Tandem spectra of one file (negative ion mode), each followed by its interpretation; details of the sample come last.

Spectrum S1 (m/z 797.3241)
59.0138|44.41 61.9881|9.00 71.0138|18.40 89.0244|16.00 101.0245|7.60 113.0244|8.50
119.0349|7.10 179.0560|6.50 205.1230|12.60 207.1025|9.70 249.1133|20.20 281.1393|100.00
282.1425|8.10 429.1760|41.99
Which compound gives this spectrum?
Tentative composition C38H53O18-. Confidence 0.61. Energy setting: 27.5.
Peak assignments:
59.0138 C2H3O2-
71.0138 C3H3O2-
89.0244 C3H5O3-
101.0245 C4H5O3-
113.0244 C5H5O3-
119.0349 C4H7O4-
179.0560 C6H11O6-
205.1230 C13H17O2-
207.1025 C12H15O3-
249.1133 C14H17O4-
281.1393 C15H21O5-

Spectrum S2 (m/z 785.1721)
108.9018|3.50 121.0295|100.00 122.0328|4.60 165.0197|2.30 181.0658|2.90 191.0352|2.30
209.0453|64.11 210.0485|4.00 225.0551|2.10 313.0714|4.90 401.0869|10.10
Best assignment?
Tentatively O=C(O)c1ccc(C(=O)OCCOC(=O)c2ccc(C(=O)OCCOC(=O)c3ccc(C(=O)OCCOC(=O)c4ccc(C(=O)OCCO)cc4)cc3)cc2)cc1 (C40H34O17, [M-H]-). Confidence 0.67. Energy setting: 27.5.
Peak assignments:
121.0295 C7H5O2-
209.0453 C10H9O5-
Possible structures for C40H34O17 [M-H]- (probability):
0.67 O=C(O)c1ccc(C(=O)OCCOC(=O)c2ccc(C(=O)OCCOC(=O)c3ccc(C(=O)OCCOC(=O)c4ccc(C(=O)OCCO)cc4)cc3)cc2)cc1
0.33 something else

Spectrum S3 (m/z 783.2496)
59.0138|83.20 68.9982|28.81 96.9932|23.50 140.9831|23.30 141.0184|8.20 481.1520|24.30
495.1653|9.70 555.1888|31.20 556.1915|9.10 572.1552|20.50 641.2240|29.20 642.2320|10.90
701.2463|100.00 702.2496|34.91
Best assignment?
Neutral losses: C2H8NO4P to 642.2320. Fragments with one fitting formula: 59.0138 C2H3O2-. Energy setting: 27.5.

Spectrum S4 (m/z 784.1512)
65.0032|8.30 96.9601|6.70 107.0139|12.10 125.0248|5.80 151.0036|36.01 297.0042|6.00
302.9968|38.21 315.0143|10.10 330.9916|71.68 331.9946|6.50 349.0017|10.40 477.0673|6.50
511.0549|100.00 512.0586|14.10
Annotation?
Fragments with one fitting formula: 125.0248 C6H5O3-. Energy setting: 27.5.

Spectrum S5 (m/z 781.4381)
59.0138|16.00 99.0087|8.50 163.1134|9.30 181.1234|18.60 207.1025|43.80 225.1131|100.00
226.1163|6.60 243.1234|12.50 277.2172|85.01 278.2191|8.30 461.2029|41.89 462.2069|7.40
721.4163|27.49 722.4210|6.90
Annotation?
Tentative composition C41H65O14-. Confidence 0.58. Energy setting: 27.5.
Peak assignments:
59.0138 C2H3O2-
99.0087 C4H3O3-
163.1134 C11H15O-
181.1234 C11H17O2-
207.1025 C12H15O3-
225.1131 C12H17O4-
277.2172 C18H29O2-
461.2029 C21H33O11-
721.4163 C39H61O12- (loss of C2H4O2)

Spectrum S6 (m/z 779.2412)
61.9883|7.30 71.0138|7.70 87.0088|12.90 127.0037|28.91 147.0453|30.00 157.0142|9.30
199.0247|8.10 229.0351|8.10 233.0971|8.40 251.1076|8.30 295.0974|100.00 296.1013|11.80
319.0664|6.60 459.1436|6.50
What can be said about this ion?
Tentative composition C36H43O19-. Confidence 0.63. Energy setting: 27.5.
Peak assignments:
71.0138 C3H3O2-
87.0088 C3H3O3-
127.0037 C5H3O4-
147.0453 C9H7O2-
157.0142 C6H5O5-
199.0247 C8H7O6-
229.0351 C9H9O7-
233.0971 C17H13O-
251.1076 C17H15O2-
295.0974 C18H15O4-

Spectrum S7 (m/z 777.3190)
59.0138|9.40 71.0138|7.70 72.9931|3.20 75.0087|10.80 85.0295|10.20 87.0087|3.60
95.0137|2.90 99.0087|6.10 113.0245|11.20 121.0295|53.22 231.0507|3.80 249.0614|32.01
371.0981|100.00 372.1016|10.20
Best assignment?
Fragments with one fitting formula: 113.0245 C5H5O3-, 99.0087 C4H3O3-, 85.0295 C4H5O2-, 75.0087 C2H3O3-, 71.0138 C3H3O2-, 59.0138 C2H3O2-. Energy setting: 27.5.

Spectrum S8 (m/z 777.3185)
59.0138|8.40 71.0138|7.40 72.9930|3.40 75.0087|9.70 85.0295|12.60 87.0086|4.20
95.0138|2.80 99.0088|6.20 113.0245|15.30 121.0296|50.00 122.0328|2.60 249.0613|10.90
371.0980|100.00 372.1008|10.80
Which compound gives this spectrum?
Fragments with one fitting formula: 113.0245 C5H5O3-, 99.0088 C4H3O3-, 85.0295 C4H5O2-, 75.0087 C2H3O3-, 71.0138 C3H3O2-, 59.0138 C2H3O2-. Energy setting: 27.5.

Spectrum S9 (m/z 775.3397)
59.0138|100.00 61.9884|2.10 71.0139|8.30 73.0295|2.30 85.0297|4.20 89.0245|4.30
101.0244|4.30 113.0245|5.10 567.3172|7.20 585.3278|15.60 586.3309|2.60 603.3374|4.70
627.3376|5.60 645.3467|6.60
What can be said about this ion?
Tentative composition C36H55O18-. Confidence 0.79. Energy setting: 27.5.
Peak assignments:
59.0138 C2H3O2-
71.0139 C3H3O2-
85.0297 C4H5O2-
89.0245 C3H5O3-
101.0244 C4H5O3-
113.0245 C5H5O3-
567.3172 C30H47O10-
585.3278 C30H49O11- (loss of C6H6O7)

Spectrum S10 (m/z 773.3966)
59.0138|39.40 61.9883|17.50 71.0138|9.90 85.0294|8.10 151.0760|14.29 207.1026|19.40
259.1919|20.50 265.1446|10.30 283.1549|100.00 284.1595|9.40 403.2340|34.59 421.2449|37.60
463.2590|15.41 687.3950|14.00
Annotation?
Tentative composition C38H61O16-. Confidence 0.78. Energy setting: 27.5.
Peak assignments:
59.0138 C2H3O2-
71.0138 C3H3O2-
85.0294 C4H5O2-
151.0760 C9H11O2-
207.1026 C12H15O3-
259.1919 C14H27O4-
265.1446 C15H21O4-
283.1549 C15H23O5-
403.2340 C20H35O8-
421.2449 C20H37O9-

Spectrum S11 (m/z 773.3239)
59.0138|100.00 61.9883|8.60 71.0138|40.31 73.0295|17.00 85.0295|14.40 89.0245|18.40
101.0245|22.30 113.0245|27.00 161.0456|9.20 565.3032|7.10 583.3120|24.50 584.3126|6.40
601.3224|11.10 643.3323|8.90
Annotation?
Likely formula C35H52O16 ([M+HCOO]-, ion C36H53O18-). Class: Steroids and steroid derivatives. Confidence 0.75. Energy setting: 27.5.
Peak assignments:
59.0138 C2H3O2-
71.0138 C3H3O2-
73.0295 C3H5O2-
85.0295 C4H5O2-
89.0245 C3H5O3-
101.0245 C4H5O3-
113.0245 C5H5O3-
161.0456 C6H9O5-
565.3032 C30H45O10-
583.3120 C30H47O11- (loss of C6H6O7)

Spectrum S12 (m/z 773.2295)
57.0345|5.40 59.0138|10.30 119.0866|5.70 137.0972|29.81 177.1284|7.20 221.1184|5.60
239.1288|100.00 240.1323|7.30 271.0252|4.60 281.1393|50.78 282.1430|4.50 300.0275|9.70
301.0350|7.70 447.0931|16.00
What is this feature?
Fragments with one fitting formula: 119.0866 C9H11-, 59.0138 C2H3O2-, 57.0345 C3H5O-. Energy setting: 27.5.

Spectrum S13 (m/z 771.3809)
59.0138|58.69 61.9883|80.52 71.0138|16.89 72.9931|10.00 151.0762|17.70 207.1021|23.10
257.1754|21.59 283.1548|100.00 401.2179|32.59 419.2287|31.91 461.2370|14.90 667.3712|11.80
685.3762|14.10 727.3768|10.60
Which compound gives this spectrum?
Tentative composition C38H59O16-. Energy setting: 27.5.

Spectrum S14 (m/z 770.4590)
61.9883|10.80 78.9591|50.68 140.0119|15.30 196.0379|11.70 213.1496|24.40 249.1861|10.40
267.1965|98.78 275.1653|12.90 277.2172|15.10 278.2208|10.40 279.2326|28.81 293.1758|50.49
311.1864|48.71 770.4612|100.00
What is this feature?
Tentative composition C40H69NO11P-. Class: Glycerophospholipids. Confidence 0.81. Energy setting: 27.5.
Peak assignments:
78.9591 O3P-
140.0119 C2H7NO4P-
196.0379 C5H11NO5P-
213.1496 C12H21O3-
249.1861 C16H25O2-
267.1965 C16H27O3-
275.1653 C17H23O3-
277.2172 C18H29O2-
293.1758 C17H25O4-
311.1864 C17H27O5-
770.4612 C40H69NO11P- precursor

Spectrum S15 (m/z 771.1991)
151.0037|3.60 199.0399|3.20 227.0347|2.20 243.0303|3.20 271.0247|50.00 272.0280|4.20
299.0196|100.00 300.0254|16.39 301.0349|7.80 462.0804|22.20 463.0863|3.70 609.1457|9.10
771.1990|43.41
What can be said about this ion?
[M-H]- of C33H40O21; a weak lead is Quercetin 3-galactoside-7-neohesperidoside, CC1OC(OC2C(Oc3cc(O)c4c(=O)c(OC5OC(CO)C(O)C(O)C5O)c(-c5ccc(O)c(O)c5)oc4c3)OC(CO)C(O)C2O)C(O)C(O)C1O or something close to it. Class: Flavonoids. Confidence 0.53. Energy setting: 27.5.
Peak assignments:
462.0804 C21H18O12-•
609.1457 C27H29O16- (loss of C6H10O5)
771.1990 C33H39O21- precursor
Possible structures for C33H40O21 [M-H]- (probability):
0.20 CC1OC(Oc2c(-c3ccc(O)c(O)c3)oc3cc(OC4OC(CO)C(O)C(O)C4O)cc(O)c3c2=O)C(OC2OC(CO)C(O)C(O)C2O)C(O)C1O
0.15 CC1OC(OC2C(Oc3c(-c4ccc(O)c(O)c4)oc4cc(OC5OC(CO)C(O)C(O)C5O)cc(O)c4c3=O)OC(CO)C(O)C2O)C(O)C(O)C1O
0.13 Quercetin 3-galactoside-7-neohesperidoside, CC1OC(OC2C(Oc3cc(O)c4c(=O)c(OC5OC(CO)C(O)C(O)C5O)c(-c5ccc(O)c(O)c5)oc4c3)OC(CO)C(O)C2O)C(O)C(O)C1O
0.12 quercetin 3-rutinoside-7-galactoside, CC1OC(OCC2OC(Oc3c(-c4ccc(O)c(O)c4)oc4cc(OC5OC(CO)C(O)C(O)C5O)cc(O)c4c3=O)C(O)C(O)C2O)C(O)C(O)C1O
0.40 something else

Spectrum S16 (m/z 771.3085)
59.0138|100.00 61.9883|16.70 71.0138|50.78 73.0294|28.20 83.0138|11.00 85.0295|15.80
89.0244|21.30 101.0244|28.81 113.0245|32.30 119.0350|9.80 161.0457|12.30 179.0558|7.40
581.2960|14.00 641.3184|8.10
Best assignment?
Tentative composition C36H51O18-. Confidence 0.78. Energy setting: 27.5.
Peak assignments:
59.0138 C2H3O2-
71.0138 C3H3O2-
73.0294 C3H5O2-
83.0138 C4H3O2-
85.0295 C4H5O2-
89.0244 C3H5O3-
101.0244 C4H5O3-
113.0245 C5H5O3-
119.0350 C4H7O4-
161.0457 C6H9O5-
179.0558 C6H11O6-
641.3184 C32H49O13- (loss of C4H2O5)

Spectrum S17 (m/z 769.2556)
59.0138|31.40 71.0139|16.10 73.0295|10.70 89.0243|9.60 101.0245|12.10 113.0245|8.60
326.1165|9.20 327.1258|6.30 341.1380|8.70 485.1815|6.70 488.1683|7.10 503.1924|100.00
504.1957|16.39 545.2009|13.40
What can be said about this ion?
Tentative composition C35H45O19-. Confidence 0.90. Energy setting: 27.5.
Peak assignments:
59.0138 C2H3O2-
71.0139 C3H3O2-
73.0295 C3H5O2-
89.0243 C3H5O3-
101.0245 C4H5O3-
113.0245 C5H5O3-
327.1258 C19H19O5-
485.1815 C26H29O9-
503.1924 C26H31O10-

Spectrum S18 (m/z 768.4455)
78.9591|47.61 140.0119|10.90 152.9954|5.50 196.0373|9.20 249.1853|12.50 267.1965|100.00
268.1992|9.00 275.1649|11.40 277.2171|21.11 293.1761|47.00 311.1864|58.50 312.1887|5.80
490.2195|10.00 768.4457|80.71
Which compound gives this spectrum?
Tentative composition C40H67NO11P-. Confidence 0.51. Energy setting: 27.5.
Peak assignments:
78.9591 O3P-
140.0119 C2H7NO4P-
152.9954 C3H6O5P-
267.1965 C16H27O3-
277.2171 C18H29O2-
293.1761 C17H25O4-
311.1864 C17H27O5-
768.4457 C40H67NO11P- precursor

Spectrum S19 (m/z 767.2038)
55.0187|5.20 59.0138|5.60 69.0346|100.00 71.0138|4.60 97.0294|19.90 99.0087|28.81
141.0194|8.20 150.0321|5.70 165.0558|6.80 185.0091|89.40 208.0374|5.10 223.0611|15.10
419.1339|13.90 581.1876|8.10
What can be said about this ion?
Tentative composition C34H39O20-. Confidence 0.59. Energy setting: 27.5.
Peak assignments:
55.0187 C3H3O-
59.0138 C2H3O2-
69.0346 C4H5O-
71.0138 C3H3O2-
97.0294 C5H5O2-
99.0087 C4H3O3-
141.0194 C6H5O4-
165.0558 C9H9O3-
185.0091 C7H5O6-
223.0611 C11H11O5-
581.1876 C27H33O14- (loss of C7H6O6)

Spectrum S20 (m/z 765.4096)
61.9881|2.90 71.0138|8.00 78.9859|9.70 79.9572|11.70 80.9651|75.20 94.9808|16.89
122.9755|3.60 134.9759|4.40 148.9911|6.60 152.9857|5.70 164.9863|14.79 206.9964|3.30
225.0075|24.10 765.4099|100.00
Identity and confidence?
Tentative composition C37H65O14S-. Confidence 0.50. Energy setting: 27.5.
Peak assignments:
71.0138 C3H3O2-
78.9859 CH3O2S-
80.9651 HO3S-
94.9808 CH3O3S-
122.9755 C2H3O4S-
134.9759 C3H3O4S-
148.9911 C4H5O4S-
164.9863 C4H5O5S-
225.0075 C6H9O7S-
765.4099 C37H65O14S- precursor

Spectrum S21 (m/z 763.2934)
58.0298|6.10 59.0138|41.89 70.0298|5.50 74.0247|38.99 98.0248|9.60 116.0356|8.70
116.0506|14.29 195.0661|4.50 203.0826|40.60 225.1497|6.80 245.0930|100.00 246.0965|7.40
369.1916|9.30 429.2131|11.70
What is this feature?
Fragments with one fitting formula: 116.0506 C8H6N-, 116.0356 C4H6NO3-, 98.0248 C4H4NO2-, 74.0247 C2H4NO2-, 70.0298 C3H4NO-, 59.0138 C2H3O2-, 58.0298 C2H4NO-. Energy setting: 27.5.

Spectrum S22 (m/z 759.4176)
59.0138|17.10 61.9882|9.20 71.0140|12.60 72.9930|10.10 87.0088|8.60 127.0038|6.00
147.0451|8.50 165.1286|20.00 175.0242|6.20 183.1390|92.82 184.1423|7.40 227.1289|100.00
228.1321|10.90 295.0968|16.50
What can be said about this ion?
Fragments with one fitting formula: 127.0038 C5H3O4-, 87.0088 C3H3O3-, 72.9930 C2HO3-, 71.0140 C3H3O2-, 59.0138 C2H3O2-. Energy setting: 27.5.

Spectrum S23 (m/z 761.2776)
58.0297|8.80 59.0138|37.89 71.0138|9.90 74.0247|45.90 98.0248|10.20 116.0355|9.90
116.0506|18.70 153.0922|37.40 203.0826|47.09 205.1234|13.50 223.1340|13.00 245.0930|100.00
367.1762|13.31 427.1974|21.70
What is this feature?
Fragments with one fitting formula: 116.0506 C8H6N-, 116.0355 C4H6NO3-, 98.0248 C4H4NO2-, 74.0247 C2H4NO2-, 71.0138 C3H3O2-, 59.0138 C2H3O2-, 58.0297 C2H4NO-. Energy setting: 27.5.

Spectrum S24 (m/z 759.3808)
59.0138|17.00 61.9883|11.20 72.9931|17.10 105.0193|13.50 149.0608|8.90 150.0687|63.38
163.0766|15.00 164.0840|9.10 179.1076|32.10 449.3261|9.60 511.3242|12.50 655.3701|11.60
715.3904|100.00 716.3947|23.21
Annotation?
Tentative composition C37H59O16-. Confidence 0.83. Energy setting: 27.5.
Peak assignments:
59.0138 C2H3O2-
72.9931 C2HO3-
105.0193 C3H5O4-
149.0608 C9H9O2-
150.0687 C9H10O2-•
163.0766 C10H11O2-
179.1076 C11H15O2-
655.3701 C34H55O12- (loss of C3H4O4)
715.3904 C36H59O14- (loss of CO2)

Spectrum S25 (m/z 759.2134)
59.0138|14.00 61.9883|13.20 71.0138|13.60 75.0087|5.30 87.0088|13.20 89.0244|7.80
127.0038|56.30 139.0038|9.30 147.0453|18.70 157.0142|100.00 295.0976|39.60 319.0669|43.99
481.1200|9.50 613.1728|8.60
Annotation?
Fragments with one fitting formula: 127.0038 C5H3O4-, 89.0244 C3H5O3-, 87.0088 C3H3O3-, 75.0087 C2H3O3-, 71.0138 C3H3O2-, 59.0138 C2H3O2-. Energy setting: 27.5.

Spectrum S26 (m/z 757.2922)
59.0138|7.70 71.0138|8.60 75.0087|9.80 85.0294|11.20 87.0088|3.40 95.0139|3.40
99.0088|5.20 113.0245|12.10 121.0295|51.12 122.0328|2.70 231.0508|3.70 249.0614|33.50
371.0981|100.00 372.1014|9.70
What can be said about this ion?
Tentative composition C35H49O18-. Confidence 0.64. Energy setting: 27.5.
Peak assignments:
59.0138 C2H3O2-
71.0138 C3H3O2-
75.0087 C2H3O3-
85.0294 C4H5O2-
99.0088 C4H3O3-
113.0245 C5H5O3-
121.0295 C7H5O2-
249.0614 C9H13O8-
371.0981 C16H19O10-

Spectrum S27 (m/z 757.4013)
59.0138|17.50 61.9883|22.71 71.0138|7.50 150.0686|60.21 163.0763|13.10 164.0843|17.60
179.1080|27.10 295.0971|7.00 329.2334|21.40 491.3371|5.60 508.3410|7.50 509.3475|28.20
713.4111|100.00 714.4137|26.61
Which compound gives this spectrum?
Tentative composition C38H61O15-. Confidence 0.68. Energy setting: 27.5.
Peak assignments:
59.0138 C2H3O2-
71.0138 C3H3O2-
150.0686 C9H10O2-•
163.0763 C10H11O2-
164.0843 C10H12O2-•
179.1080 C11H15O2-
329.2334 C18H33O5-
713.4111 C37H61O13- (loss of CO2)

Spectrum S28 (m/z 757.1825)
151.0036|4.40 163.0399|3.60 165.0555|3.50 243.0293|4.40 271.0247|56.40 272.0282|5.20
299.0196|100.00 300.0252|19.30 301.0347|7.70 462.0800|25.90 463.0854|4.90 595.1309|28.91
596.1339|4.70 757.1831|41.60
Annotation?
[M-H]- of C32H38O21; a weak lead is O=c1c(OC2OC(CO)C(O)C(O)C2OC2OCC(O)C(O)C2O)c(-c2ccc(O)c(O)c2)oc2cc(OC3OC(CO)C(O)C(O)C3O)cc(O)c12 or something close to it. Class: Flavonoids. Confidence 0.51. Energy setting: 27.5.
Peak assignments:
462.0800 C21H18O12-•
595.1309 C26H27O16- (loss of C6H10O5)
757.1831 C32H37O21- precursor

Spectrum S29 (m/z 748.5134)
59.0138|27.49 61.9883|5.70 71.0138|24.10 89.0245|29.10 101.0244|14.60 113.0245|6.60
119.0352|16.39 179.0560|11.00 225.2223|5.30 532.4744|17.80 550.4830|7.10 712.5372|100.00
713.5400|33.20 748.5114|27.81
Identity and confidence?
Tentatively the lipid HexCer 34:2;O3 (C40H75NO9, [M+Cl]-). Confidence 0.54. Energy setting: 27.5.
Peak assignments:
59.0138 C2H3O2-
71.0138 C3H3O2-
89.0245 C3H5O3-
101.0244 C4H5O3-
113.0245 C5H5O3-
119.0352 C4H7O4-
179.0560 C6H11O6-
225.2223 C15H29O-
532.4744 C34H62NO3-
712.5372 C40H74NO9- (loss of HCl)
748.5114 C40H75ClNO9- precursor

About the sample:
Study organism: Euonymus alatus
Mass spectrometer: Q Exactive
Dataset: Reference metabolome of Euonymus alatus, several tissues, redundant spectra removed
